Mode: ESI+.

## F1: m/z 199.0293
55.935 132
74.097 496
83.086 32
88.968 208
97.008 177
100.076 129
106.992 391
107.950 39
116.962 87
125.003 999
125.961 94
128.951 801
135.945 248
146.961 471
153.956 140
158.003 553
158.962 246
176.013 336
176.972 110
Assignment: No confident formula. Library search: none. Eluted at 4.0 min.

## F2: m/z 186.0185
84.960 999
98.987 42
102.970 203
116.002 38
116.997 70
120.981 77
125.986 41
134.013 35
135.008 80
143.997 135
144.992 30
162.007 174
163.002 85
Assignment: Likely calcium adduct ion: CaC4H8N3O3+. Estimated probability 0.61. Eluted at 4.6 min.

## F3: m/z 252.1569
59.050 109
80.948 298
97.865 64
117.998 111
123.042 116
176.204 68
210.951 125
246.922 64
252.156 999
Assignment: The ion is C12H23NNaO3+. Another ion of the same compound would help confirm this. Eluted at 4.0 min.

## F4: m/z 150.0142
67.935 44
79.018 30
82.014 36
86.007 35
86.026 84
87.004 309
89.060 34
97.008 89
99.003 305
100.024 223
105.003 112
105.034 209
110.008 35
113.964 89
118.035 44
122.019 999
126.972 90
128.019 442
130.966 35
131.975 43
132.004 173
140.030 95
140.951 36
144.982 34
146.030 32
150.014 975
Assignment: Precursor loses H2O to 132.004, CO to 122.019. No confident formula. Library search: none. Eluted at 3.8 min.

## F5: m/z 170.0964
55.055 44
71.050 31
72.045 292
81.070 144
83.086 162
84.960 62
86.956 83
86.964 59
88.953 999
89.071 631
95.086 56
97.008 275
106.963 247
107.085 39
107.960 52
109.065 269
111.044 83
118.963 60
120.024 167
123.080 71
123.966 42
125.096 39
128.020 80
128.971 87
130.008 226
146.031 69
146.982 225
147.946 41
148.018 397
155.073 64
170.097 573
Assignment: Ion formula probably C12H12N+. The call may need more than this one scan. Some main peaks are unassigned, so the spectrum may be mixed. Eluted at 2.4 min.

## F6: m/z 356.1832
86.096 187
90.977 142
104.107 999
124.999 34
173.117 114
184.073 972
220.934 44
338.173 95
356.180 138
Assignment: Likely the lipid LPC 6:0 (C14H30NO7P, [M+H]+). Estimated probability 0.73. Eluted at 2.6 min.
Peak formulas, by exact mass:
356.180 precursor
338.173 C14H29NO6P+
184.073 C5H15NO4P+
173.117 C9H17O3+
104.107 C5H14NO+
86.096 C5H12N+

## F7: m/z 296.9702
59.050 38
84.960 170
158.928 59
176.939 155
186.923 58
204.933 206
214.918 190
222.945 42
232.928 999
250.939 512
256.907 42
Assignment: Reads as inorganic or metal-containing ion. Estimated probability 0.80. Eluted at 2.2 min.

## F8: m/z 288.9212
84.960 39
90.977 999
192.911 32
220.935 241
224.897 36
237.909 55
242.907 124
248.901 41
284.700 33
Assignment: Reads as inorganic or metal-containing ion. A better scan would help confirm this. Estimated probability 0.78. Eluted at 3.8 min.

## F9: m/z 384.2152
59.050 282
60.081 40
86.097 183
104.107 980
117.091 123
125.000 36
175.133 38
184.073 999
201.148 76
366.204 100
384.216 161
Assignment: A weak lead: LPC 8:0, C16H34NO7P, [M+H]+. Estimated probability 0.61. Eluted at 3.7 min.
Peak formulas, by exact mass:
384.216 precursor
366.204 C16H33NO6P+
201.148 C11H21O3+
184.073 C5H15NO4P+
117.091 C6H13O2+
104.107 C5H14NO+
86.097 C5H12N+
60.081 C3H10N+
59.050 C3H7O+

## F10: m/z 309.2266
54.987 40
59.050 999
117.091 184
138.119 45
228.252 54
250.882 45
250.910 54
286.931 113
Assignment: Likely formula C15H32O6 ([M+H]+, ion C15H33O6+). Class: Organooxygen compounds. Estimated probability 0.82. Eluted at 2.9 min.
Peak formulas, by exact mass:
117.091 C6H13O2+
59.050 C3H7O+
Candidates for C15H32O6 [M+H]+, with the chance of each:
PPG (5), CC(O)COC(C)COC(C)COC(C)COC(C)CO, p=0.26
other, p=0.74

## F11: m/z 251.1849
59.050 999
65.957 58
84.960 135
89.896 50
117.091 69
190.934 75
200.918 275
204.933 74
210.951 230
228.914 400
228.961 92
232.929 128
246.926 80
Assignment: By mass alone: 117.091 C6H13O2+, 59.050 C3H7O+. No confident formula. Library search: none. Eluted at 2.2 min.

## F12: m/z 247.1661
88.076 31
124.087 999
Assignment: The ion is C12H19N6+. A better scan would help confirm this. Estimated probability 0.95. Eluted at 4.5 min.
Peak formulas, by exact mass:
124.087 C6H10N3+

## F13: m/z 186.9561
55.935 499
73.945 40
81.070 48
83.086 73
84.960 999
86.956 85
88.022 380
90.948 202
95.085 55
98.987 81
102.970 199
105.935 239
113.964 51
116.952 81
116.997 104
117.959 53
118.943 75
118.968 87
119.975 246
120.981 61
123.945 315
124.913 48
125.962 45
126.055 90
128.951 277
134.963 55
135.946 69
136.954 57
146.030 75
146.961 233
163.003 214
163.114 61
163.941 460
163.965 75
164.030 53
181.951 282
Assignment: Reads as inorganic or metal-containing ion. Estimated probability 0.80. Eluted at 3.3 min.

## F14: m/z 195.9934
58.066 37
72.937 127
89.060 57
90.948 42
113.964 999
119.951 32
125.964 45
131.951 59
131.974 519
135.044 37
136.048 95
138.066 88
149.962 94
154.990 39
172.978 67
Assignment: Reads as inorganic or metal-containing ion. Estimated probability 0.80. Eluted at 3.4 min.

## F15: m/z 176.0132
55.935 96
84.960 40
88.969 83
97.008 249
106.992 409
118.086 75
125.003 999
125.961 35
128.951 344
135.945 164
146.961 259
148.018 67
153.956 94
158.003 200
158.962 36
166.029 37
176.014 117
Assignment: Precursor loses H2O to 158.003. No confident formula. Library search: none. Eluted at 2.9 min.

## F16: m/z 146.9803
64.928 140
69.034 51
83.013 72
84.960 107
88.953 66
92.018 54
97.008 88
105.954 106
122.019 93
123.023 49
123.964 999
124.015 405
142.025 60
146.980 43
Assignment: No confident formula. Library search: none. Eluted at 3.3 min.

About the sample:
Study organism: Homo sapiens
MS platform: Q Exactive
Preparation in this study: Thermo Q Exactive, C18 reversed-phase UHPLC, positive polarity data-dependent LC-MS/MS.
Method: C18 RP-UHPLC, positive mode, Q Exactive
Product: Abbot Pro Advance
Material: baby formula
Title: FOOD Project - Baby Formula
Keywords: metabolomics, gnps, food, baby formula
Repository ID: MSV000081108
